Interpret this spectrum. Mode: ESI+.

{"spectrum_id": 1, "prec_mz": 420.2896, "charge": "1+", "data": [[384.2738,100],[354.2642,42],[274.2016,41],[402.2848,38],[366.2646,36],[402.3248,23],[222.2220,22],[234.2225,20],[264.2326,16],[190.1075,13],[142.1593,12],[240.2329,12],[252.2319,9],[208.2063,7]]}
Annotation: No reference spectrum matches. No formula scored well. Fragments with one fitting formula: 142.1593 C9H20N+. tR 4.1 min.

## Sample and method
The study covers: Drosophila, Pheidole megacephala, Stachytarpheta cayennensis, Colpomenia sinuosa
MS platform: Q Exactive
Preparation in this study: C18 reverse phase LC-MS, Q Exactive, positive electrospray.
Latitude and longitude as deposited: 21.63 N, 158.04 W
Extract: methanol-water (4:1)
Method: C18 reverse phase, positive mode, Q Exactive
Material: insect
Study: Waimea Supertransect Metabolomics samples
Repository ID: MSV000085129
